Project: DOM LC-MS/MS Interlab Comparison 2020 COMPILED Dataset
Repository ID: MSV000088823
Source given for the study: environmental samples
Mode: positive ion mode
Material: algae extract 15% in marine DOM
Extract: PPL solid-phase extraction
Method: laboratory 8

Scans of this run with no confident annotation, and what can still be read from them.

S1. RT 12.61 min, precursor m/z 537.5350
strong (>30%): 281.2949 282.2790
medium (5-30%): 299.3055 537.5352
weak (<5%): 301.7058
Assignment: Main product ions: 282.2790 C18H36NO+, 281.2949 C18H37N2+. [M+H]+ of C34H68N2O2; probably N-[2-(hexadecanoylamino)ethyl]hexadecanamide, CCCCCCCCCCCCCCCC(=O)NCCNC(=O)CCCCCCCCCCCCCCC or a near isomer. Class: Fatty Acyls. (p = 0.73).
Candidates for C34H68N2O2 [M+H]+, with the chance of each: N-[2-(hexadecanoylamino)ethyl]hexadecanamide, CCCCCCCCCCCCCCCC(=O)NCCNC(=O)CCCCCCCCCCCCCCC 0.73; 2-hexyl-N-[2-(2-hexyldecanoylamino)ethyl]decanamide, CCCCCCCCC(CCCCCC)C(=O)NCCNC(=O)C(CCCCCC)CCCCCCCC 0.04; other 0.23

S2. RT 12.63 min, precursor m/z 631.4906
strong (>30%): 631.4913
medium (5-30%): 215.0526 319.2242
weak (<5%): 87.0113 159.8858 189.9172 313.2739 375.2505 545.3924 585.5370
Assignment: Best ion formula, uncertain: C37H68NaO6+.

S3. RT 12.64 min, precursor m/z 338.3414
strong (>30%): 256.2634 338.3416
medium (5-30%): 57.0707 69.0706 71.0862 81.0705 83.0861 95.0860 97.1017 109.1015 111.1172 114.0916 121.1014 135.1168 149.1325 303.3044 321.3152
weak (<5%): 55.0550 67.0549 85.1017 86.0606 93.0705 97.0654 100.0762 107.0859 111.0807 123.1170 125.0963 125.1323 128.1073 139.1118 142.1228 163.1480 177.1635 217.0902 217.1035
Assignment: Tentatively the lipid FA 22:1 amide (C22H43NO, [M+H]+). (p = 0.60)

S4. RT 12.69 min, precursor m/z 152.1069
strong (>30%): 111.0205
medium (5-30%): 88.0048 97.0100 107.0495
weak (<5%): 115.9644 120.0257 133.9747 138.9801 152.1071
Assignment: Best ion formula, uncertain: C9H14NO+. Much of the strong signal is not assigned to this ion.

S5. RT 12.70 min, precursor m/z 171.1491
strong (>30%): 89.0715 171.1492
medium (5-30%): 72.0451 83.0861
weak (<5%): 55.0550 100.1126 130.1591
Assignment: Ion C9H19N2O+, likely [M+H]+ of C9H18N2O; structure open. (p = 0.90).
Candidates for C9H18N2O [M+H]+, with the chance of each: 3-Cyclohexyl-1,1-dimethylurea, CN(C)C(=O)NC1CCCCC1 0.28; other 0.72

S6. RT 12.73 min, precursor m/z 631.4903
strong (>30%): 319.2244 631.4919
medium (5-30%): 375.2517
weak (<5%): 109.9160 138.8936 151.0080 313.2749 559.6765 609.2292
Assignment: Peaks explained: 375.2517 C21H36NaO4+, 319.2244 C18H32NaO3+, 313.2749 C19H37O3+. Ion C37H68NaO6+, likely [M+Na]+ of C37H68O6; structure open. Class: Glycerolipids. (p = 0.98)

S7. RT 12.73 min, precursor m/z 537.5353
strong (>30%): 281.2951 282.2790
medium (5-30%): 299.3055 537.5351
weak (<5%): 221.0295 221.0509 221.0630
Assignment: Peaks explained: 282.2790 C18H36NO+, 281.2951 C18H37N2+. [M+H]+ of C34H68N2O2; probably N-[2-(hexadecanoylamino)ethyl]hexadecanamide, CCCCCCCCCCCCCCCC(=O)NCCNC(=O)CCCCCCCCCCCCCCC or a near isomer. (p = 0.72).
Candidates for C34H68N2O2 [M+H]+, with the chance of each: N-[2-(hexadecanoylamino)ethyl]hexadecanamide, CCCCCCCCCCCCCCCC(=O)NCCNC(=O)CCCCCCCCCCCCCCC 0.72; 2-hexyl-N-[2-(2-hexyldecanoylamino)ethyl]decanamide, CCCCCCCCC(CCCCCC)C(=O)NCCNC(=O)C(CCCCCC)CCCCCCCC 0.04; other 0.24

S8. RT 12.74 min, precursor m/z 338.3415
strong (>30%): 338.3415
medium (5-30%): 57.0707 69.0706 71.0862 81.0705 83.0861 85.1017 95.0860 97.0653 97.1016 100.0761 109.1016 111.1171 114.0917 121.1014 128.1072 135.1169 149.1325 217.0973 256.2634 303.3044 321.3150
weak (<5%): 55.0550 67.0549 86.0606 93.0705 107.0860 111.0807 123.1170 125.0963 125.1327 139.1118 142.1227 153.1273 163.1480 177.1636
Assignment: Tentatively the lipid FA 22:1 amide (C22H43NO, [M+H]+). (p = 0.53)

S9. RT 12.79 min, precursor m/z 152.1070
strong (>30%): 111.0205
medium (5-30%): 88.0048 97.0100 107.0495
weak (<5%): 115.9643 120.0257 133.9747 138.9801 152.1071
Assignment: Best ion formula, uncertain: C9H14NO+. Much of the strong signal is not assigned to this ion.

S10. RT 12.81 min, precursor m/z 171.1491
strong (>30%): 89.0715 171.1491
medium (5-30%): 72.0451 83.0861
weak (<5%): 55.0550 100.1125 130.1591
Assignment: Ion C9H19N2O+, likely [M+H]+ of C9H18N2O; structure open. (p = 0.90).
Candidates for C9H18N2O [M+H]+, with the chance of each: 3-Cyclohexyl-1,1-dimethylurea, CN(C)C(=O)NC1CCCCC1 0.28; other 0.72

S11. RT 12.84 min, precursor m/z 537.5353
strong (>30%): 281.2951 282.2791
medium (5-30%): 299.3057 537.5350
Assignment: Fragments: 299.3057 C18H39N2O+, 282.2791 C18H36NO+, 281.2951 C18H37N2+. [M+H]+ of C34H68N2O2; probably N-[2-(hexadecanoylamino)ethyl]hexadecanamide, CCCCCCCCCCCCCCCC(=O)NCCNC(=O)CCCCCCCCCCCCCCC or a near isomer. Class: Fatty Acyls. (p = 0.73).
Candidates for C34H68N2O2 [M+H]+, with the chance of each: N-[2-(hexadecanoylamino)ethyl]hexadecanamide, CCCCCCCCCCCCCCCC(=O)NCCNC(=O)CCCCCCCCCCCCCCC 0.73; 2-hexyl-N-[2-(2-hexyldecanoylamino)ethyl]decanamide, CCCCCCCCC(CCCCCC)C(=O)NCCNC(=O)C(CCCCCC)CCCCCCCC 0.04; other 0.23

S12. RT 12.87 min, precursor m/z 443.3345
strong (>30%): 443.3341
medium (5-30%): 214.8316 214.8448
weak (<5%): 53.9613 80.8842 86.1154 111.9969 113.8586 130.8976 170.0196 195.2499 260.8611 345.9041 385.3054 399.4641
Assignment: The ion is C23H48NaO6+. Another ion of the same compound would help confirm this.

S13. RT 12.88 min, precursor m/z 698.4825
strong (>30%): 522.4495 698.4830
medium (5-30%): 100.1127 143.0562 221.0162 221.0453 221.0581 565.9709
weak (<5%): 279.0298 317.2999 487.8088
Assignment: Ion C36H69NNaO10+, likely [M+Na]+ of C36H69NO10; structure open. Another ion of the same compound would help confirm this. (p = 0.74)

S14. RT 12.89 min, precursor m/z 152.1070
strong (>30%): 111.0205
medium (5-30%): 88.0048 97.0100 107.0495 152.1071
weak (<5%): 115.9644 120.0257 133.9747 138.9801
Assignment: Best ion formula, uncertain: C9H14NO+. Much of the strong signal is not assigned to this ion.

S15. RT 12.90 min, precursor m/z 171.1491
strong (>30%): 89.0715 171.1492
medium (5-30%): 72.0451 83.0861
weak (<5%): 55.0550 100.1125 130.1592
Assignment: Ion C9H19N2O+, likely [M+H]+ of C9H18N2O; structure open. (p = 0.90).
Candidates for C9H18N2O [M+H]+, with the chance of each: 3-Cyclohexyl-1,1-dimethylurea, CN(C)C(=O)NC1CCCCC1 0.28; other 0.72
